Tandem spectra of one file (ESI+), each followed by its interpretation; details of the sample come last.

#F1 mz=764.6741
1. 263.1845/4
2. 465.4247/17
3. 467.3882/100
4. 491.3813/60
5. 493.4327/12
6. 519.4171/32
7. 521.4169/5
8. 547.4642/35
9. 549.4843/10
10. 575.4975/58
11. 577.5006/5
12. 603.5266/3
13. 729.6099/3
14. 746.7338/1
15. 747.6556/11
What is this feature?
Ion formula C47H90NO6+; adduct and structure open. Much of the strong signal is not assigned to this ion. Retention 25.9 min.

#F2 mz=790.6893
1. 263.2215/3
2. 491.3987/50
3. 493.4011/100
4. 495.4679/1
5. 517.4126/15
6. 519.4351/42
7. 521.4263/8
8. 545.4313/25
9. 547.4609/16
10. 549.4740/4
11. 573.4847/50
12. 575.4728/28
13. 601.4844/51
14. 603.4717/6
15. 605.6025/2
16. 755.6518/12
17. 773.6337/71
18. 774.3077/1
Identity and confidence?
Ion formula C49H92NO6+; adduct and structure open. Much of the strong signal is not assigned to this ion. Retention 25.9 min.

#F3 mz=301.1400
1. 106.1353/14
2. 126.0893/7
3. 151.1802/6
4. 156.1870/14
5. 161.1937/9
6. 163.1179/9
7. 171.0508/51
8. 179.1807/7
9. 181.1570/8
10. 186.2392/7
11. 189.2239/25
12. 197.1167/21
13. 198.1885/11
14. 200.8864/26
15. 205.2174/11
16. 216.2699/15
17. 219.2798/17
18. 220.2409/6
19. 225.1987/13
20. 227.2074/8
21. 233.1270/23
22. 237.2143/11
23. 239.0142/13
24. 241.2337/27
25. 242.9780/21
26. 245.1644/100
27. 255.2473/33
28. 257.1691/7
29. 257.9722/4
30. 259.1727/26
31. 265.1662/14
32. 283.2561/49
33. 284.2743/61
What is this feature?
Best ion formula, uncertain: C16H22NaO4+. A better scan would help confirm this. Retention 26.1 min.

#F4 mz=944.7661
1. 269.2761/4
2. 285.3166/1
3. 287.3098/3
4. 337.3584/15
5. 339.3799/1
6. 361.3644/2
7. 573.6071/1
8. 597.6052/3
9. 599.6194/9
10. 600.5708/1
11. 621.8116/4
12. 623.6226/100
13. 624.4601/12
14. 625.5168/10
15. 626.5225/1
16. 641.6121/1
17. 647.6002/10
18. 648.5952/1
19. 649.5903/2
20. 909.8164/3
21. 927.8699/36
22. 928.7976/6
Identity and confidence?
Best ion formula, uncertain: C61H102NO6+. Class: Glycerolipids. Confidence 0.83. Retention 26.3 min.
Peak formulas, by exact mass: m/z 647.6002 C45H77NO+•; m/z 625.5168 C41H69O4+; m/z 624.4601 C39H62NO5+

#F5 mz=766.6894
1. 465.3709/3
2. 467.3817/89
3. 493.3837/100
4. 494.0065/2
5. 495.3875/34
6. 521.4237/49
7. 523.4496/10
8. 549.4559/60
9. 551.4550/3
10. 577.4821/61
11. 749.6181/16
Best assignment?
Best ion formula, uncertain: C47H92NO6+. A better scan would help confirm this. Much of the strong signal is not assigned to this ion. Retention 26.4 min.

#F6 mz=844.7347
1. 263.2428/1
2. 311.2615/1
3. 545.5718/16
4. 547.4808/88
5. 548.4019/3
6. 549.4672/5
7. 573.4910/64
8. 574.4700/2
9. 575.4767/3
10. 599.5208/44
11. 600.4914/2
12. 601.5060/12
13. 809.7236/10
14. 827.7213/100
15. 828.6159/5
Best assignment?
Best ion formula, uncertain: C53H98NO6+. A better scan would help confirm this. Retention 26.5 min.

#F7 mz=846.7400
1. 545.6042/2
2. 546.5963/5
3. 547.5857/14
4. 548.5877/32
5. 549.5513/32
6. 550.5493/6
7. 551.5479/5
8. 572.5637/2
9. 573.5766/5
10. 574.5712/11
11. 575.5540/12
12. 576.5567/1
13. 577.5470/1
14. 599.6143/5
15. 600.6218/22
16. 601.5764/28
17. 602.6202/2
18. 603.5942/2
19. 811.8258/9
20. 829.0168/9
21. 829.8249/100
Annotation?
Best ion formula, uncertain: C53H98NO6+. The selected precursor is its M+2 isotope peak. Retention 26.6 min.

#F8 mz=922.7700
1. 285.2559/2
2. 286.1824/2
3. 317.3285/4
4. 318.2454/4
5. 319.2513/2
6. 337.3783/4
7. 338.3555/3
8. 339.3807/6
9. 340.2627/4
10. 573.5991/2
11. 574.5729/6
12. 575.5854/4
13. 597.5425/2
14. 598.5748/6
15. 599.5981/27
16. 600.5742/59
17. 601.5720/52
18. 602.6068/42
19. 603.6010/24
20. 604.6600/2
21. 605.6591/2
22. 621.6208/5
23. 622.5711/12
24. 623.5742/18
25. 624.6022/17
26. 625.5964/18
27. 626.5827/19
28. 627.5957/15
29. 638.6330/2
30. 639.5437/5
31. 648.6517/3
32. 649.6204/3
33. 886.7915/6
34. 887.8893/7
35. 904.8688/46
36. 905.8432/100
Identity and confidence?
Best ion formula, uncertain: C59H102NO6+. The selected precursor is its M+2 isotope peak. Retention 26.6 min.

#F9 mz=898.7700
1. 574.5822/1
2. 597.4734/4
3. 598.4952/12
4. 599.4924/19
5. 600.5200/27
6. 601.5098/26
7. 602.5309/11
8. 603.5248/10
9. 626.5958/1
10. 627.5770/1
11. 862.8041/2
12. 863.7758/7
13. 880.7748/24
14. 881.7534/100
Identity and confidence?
Best ion formula, uncertain: C57H102NO6+. The selected precursor is its M+2 isotope peak. Retention 26.7 min.

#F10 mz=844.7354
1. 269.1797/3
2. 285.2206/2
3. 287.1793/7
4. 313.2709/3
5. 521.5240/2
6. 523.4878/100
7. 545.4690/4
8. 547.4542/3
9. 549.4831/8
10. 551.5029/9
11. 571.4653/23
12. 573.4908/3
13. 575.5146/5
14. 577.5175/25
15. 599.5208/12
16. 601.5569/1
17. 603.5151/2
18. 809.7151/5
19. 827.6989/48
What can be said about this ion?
Best ion formula, uncertain: C53H98NO6+. Retention 26.9 min.
Peak formulas, by exact mass: m/z 577.5175 C37H69O4+; m/z 551.5029 C35H67O4+; m/z 523.4878 C37H63O+; m/z 287.1793 C22H23+

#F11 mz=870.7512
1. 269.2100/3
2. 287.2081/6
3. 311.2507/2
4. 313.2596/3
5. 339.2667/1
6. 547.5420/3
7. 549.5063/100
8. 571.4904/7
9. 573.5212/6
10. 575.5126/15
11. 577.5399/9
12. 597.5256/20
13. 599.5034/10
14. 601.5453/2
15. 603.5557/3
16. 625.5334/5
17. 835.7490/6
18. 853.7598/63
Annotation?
Best ion formula, uncertain: C55H100NO6+. Retention 26.9 min.

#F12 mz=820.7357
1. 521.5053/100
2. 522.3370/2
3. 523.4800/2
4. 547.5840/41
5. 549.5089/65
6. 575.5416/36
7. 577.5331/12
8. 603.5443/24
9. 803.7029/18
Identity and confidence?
Ion formula C51H98NO6+; adduct and structure open. A better scan would help confirm this. Retention 26.9 min.

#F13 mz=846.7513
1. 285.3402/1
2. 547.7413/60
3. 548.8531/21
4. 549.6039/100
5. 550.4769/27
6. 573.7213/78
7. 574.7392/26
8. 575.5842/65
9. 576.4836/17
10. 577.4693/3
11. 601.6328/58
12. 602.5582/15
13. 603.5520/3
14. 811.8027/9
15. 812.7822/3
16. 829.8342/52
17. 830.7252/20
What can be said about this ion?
Best ion formula, uncertain: C53H100NO6+. Retention 27.0 min.

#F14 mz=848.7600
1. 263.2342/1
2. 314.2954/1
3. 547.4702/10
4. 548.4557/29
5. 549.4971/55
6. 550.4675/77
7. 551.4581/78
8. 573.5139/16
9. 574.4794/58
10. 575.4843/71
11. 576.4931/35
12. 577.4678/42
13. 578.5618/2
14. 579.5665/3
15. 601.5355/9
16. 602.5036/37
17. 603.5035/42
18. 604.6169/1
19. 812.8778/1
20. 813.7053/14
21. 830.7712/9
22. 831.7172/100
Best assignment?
Best ion formula, uncertain: C53H100NO6+. The selected precursor is its M+2 isotope peak. Retention 27.0 min.

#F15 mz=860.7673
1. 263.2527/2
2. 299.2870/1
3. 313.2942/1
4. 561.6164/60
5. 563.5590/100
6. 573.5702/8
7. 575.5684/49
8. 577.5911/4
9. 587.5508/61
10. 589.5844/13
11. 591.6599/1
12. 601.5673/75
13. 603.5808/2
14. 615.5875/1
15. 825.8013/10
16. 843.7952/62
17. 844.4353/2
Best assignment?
Best ion formula, uncertain: C54H102NO6+. Retention 27.3 min.

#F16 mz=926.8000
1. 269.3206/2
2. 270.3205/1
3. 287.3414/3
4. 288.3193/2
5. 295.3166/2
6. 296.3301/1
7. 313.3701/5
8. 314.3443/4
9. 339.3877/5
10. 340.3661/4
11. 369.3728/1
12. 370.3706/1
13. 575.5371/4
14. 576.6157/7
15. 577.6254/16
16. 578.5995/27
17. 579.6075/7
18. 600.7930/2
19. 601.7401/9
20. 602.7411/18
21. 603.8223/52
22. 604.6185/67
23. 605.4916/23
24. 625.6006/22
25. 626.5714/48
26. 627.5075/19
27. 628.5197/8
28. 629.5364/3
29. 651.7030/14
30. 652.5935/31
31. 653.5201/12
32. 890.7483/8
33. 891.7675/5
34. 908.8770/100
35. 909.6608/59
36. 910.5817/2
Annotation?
Best ion formula, uncertain: C59H106NO6+. The selected precursor is its M+2 isotope peak. Retention 27.3 min.

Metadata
Source: Homo sapiens
Acquired on: LTQ Velos ETD
Clinical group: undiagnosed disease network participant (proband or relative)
Material: blood plasma
Method: LC-MS/MS lipidomics, positive mode
Project: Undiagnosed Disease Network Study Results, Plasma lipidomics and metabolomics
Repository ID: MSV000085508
